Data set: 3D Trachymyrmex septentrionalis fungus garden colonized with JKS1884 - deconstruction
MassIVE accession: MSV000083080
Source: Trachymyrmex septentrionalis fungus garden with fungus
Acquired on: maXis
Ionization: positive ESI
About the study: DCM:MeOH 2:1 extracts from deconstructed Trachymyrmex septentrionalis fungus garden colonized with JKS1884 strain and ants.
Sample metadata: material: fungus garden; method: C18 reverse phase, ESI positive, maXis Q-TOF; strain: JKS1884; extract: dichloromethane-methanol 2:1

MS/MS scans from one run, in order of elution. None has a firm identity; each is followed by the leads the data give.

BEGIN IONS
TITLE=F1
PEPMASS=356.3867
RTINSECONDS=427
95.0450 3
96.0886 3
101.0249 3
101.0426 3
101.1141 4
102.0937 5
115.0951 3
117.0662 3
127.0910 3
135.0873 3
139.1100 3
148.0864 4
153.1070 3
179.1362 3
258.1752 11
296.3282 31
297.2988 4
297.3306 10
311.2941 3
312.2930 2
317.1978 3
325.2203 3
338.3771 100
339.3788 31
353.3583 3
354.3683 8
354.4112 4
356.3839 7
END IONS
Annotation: Likely formula C23H49NO ([M+H]+, ion C23H50NO+). A better scan would help confirm this. Estimated probability 0.82.

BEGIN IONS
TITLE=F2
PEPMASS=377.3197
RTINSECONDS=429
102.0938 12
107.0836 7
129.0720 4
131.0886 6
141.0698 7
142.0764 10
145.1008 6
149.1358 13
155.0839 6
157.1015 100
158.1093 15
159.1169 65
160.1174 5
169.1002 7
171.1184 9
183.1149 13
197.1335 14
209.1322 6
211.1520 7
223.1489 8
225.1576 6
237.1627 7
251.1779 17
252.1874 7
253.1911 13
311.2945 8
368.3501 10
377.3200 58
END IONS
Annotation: Likely formula C28H44O2 ([M+H-2H2O]+, ion C28H41+). A better scan would help confirm this. Estimated probability 0.73.
Possible structures (probability): 1alpha-hydroxyvitamin D2, C=C1C(=CC=C2CCCC3(C)C2CCC3C(C)C=CC(C)C(C)C)CC(O)CC1O as [M+H-2H2O]+ 0.34 | Cc1c2c(cc3c1CCC1(C)C3CCC1C(C)C=CC(C)C(C)C)CCC=C2 as [M+H]+ 0.04 | something else 0.62

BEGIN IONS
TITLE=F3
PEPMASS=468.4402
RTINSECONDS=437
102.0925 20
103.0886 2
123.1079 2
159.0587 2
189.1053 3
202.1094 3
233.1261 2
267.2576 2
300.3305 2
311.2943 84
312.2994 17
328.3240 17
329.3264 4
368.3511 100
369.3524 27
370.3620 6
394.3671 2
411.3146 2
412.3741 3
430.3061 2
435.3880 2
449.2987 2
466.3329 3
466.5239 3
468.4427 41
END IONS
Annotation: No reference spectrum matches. Candidate ion formulas, none certain: C29H58NO3+ 0.77. Top candidate: [M+H]+ of C29H57NO3. Assuming C29H58NO3+: fragments: 368.3511 C23H46NO2+, 311.2943 C20H39O2+.

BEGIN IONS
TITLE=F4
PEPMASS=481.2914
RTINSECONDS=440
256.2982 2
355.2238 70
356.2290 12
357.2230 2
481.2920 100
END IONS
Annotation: Likely formula C28H42O5 ([M+Na]+, ion C28H42NaO5+). Likely class: Prenol lipids. Estimated probability 0.82.
Possible structures for C28H42O5 [M+Na]+ (probability): Chaxine B, CC(C)C(C)C=CC(C)C1CCC2C(=CC(=O)OC3(C)CCC(O)CC3=O)C(=O)CCC21C 0.30 | CC(C)C(C)C=CC(C)C1CCC2C(=CC(=O)OC3CCC(C)(O)C(=O)C3)C(=O)CCC21C 0.05 | something else 0.65

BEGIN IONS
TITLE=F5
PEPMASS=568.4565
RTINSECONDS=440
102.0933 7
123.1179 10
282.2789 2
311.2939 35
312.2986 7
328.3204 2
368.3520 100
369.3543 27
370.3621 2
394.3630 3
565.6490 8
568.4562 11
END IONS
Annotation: Likely formula C33H61NO6 ([M+H]+, ion C33H62NO6+). Estimated probability 0.85.
Possible structures for C33H61NO6 [M+H]+ (probability): CCCCCCCCCCCCCCCCCC(=O)OCCN1C(C)(C)CC(OC(=O)CCC(=O)O)CC1(C)C (in silico) 0.21 | something else 0.79

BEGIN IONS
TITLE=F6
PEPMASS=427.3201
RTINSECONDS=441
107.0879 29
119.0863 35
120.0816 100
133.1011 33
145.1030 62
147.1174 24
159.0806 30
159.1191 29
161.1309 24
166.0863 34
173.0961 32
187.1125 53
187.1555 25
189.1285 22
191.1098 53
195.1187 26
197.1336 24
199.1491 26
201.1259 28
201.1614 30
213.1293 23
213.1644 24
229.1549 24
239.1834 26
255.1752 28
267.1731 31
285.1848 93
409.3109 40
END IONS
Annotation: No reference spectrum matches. No formula scored well. Neutral losses: H2O to 409.3109. By mass alone: 147.1174 C11H15+, 133.1011 C10H13+, 120.0816 C8H10N+, 119.0863 C9H11+. Commonly read as 120.0816 (phenylalanine immonium), though other structures fit.

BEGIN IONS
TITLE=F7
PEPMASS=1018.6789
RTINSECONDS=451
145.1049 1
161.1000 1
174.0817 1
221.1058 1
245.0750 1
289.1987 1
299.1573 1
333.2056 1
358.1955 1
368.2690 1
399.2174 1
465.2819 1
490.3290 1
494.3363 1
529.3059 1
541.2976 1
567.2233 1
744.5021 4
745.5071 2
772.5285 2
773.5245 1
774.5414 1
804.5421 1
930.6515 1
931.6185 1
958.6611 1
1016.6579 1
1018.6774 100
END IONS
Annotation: [M+H-H2O]+ of C53H93N7O13; probably Surfactin C, CC(C)CCCCCCCCCC1CC(O)=NC(CCC(=O)O)C(O)=NC(CC(C)C)C(O)=NC(CC(C)C)C(O)=NC(C(C)C)C(O)=NC(CC(=O)O)C(O)=NC(CC(C)C)C(O)=NC(CC(C)C)C(=O)O1 or a near isomer. A better scan would help confirm this. Estimated probability 0.83.
Possible structures for C53H93N7O13 [M+H-H2O]+ (probability): Surfactin C, CC(C)CCCCCCCCCC1CC(O)=NC(CCC(=O)O)C(O)=NC(CC(C)C)C(O)=NC(CC(C)C)C(O)=NC(C(C)C)C(O)=NC(CC(=O)O)C(O)=NC(CC(C)C)C(O)=NC(CC(C)C)C(=O)O1 0.21 | something else 0.79

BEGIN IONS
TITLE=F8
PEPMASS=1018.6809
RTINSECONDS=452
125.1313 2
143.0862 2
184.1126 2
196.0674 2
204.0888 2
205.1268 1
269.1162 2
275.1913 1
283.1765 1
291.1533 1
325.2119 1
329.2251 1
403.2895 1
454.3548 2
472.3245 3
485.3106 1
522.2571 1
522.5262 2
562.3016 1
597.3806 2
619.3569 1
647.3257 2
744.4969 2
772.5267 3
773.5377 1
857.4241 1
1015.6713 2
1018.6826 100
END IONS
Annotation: [M+H-H2O]+ of C53H93N7O13; probably Surfactin C, CC(C)CCCCCCCCCC1CC(O)=NC(CCC(=O)O)C(O)=NC(CC(C)C)C(O)=NC(CC(C)C)C(O)=NC(C(C)C)C(O)=NC(CC(=O)O)C(O)=NC(CC(C)C)C(O)=NC(CC(C)C)C(=O)O1 or a near isomer. A better scan would help confirm this. Estimated probability 0.82.
Possible structures for C53H93N7O13 [M+H-H2O]+ (probability): Surfactin C, CC(C)CCCCCCCCCC1CC(O)=NC(CCC(=O)O)C(O)=NC(CC(C)C)C(O)=NC(CC(C)C)C(O)=NC(C(C)C)C(O)=NC(CC(=O)O)C(O)=NC(CC(C)C)C(O)=NC(CC(C)C)C(=O)O1 0.21 | something else 0.79

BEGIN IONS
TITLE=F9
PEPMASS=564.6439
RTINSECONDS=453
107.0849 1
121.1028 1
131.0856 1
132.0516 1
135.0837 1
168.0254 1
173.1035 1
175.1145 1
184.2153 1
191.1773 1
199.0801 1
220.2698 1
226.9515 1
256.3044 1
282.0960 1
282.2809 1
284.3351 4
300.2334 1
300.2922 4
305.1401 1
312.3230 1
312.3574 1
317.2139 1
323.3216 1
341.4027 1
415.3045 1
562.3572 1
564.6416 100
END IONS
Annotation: Tentative composition C39H82N+. A better scan would help confirm this.

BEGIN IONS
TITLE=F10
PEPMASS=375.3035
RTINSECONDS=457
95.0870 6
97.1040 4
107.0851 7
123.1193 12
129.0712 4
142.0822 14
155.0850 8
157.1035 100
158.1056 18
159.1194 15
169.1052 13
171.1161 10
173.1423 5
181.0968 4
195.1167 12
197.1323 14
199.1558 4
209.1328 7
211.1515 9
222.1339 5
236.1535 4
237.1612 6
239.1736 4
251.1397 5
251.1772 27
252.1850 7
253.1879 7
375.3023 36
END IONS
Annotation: Tentative composition C28H39+. Another ion of the same compound would help confirm this. Much of the strong signal is not assigned to this ion.

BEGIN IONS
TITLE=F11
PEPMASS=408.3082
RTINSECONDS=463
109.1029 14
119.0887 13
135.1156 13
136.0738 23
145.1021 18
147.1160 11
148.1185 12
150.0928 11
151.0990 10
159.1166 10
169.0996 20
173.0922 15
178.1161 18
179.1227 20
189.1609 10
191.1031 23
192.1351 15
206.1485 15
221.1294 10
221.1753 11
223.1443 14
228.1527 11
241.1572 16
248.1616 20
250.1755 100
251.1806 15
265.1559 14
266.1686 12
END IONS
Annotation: Tentative composition C22H43NNaO4+. A better scan would help confirm this.

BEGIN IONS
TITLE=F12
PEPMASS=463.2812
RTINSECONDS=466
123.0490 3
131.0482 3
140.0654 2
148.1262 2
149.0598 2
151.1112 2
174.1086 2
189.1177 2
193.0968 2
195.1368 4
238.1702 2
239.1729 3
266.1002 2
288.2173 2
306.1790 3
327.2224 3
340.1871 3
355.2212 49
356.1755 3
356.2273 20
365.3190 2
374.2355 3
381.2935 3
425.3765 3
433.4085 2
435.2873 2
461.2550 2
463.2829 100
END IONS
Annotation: Tentative composition C28H40NaO4+. A better scan would help confirm this.

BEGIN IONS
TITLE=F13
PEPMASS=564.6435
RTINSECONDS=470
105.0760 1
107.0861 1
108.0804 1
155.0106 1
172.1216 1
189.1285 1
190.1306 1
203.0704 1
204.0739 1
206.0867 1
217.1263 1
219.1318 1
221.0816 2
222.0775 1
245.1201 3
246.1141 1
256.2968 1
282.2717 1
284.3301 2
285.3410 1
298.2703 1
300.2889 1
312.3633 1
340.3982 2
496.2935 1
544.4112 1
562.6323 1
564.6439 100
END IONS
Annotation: Tentative composition C39H82N+.

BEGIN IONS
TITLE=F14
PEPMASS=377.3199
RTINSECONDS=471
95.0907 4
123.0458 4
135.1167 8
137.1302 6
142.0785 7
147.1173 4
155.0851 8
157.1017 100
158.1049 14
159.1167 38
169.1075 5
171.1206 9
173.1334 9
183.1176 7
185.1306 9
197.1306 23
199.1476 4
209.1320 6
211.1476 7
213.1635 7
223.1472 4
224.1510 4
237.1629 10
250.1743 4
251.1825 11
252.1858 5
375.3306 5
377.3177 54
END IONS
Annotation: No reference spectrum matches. Candidate ion formulas, none certain: C28H41+ 0.69. By mass alone: 173.1334 C13H17+, 159.1167 C12H15+, 157.1017 C12H13+, 155.0851 C12H11+, 135.1167 C10H15+.

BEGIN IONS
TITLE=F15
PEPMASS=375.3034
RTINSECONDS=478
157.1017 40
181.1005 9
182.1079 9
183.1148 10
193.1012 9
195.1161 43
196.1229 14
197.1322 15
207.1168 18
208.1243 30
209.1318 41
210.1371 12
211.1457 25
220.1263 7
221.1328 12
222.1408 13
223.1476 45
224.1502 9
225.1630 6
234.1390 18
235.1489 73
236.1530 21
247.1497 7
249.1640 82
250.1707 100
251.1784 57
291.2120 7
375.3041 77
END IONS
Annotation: Tentative composition C28H39+. A better scan would help confirm this. Estimated probability 0.89.

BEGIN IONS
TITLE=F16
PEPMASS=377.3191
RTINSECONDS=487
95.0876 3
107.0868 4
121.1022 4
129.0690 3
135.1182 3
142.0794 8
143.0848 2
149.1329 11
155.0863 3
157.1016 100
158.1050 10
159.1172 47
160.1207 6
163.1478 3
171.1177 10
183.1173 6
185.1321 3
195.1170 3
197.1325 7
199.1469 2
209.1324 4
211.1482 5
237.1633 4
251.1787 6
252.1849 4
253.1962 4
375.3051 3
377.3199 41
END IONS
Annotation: Fragments: 251.1787 C19H23+, 197.1325 C15H17+, 171.1177 C13H15+, 159.1172 C12H15+, 157.1016 C12H13+, 149.1329 C11H17+. Tentative composition C28H41+. Estimated probability 0.75.

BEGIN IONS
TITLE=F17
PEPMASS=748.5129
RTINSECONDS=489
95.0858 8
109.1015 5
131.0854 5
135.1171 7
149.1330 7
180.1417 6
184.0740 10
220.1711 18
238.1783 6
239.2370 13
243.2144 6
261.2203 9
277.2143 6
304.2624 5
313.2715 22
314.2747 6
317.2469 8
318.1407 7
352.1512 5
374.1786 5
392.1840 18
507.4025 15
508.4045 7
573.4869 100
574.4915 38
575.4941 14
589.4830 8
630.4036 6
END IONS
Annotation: Assigned ions: 573.4869 C37H65O4+, 507.4025 C31H55O5+, 392.1840 C17H31NO7P+, 220.1711 C14H22NO+. Likely formula C39H74NO10P ([M+H]+, ion C39H75NO10P+). Estimated probability 0.80.

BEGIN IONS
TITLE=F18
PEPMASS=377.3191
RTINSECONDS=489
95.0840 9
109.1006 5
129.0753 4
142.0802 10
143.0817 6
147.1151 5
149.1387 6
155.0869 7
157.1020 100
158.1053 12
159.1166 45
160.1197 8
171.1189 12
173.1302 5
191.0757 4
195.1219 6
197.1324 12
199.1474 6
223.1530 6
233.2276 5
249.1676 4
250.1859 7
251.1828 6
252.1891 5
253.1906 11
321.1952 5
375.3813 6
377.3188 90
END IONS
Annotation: Tentative composition C28H41+. A better scan would help confirm this. Estimated probability 0.89.

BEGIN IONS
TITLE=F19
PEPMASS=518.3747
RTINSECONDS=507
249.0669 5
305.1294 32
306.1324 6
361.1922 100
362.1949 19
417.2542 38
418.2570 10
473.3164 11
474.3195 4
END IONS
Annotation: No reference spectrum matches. Candidate ion formulas, none certain: C31H53NO3P+ 0.15.
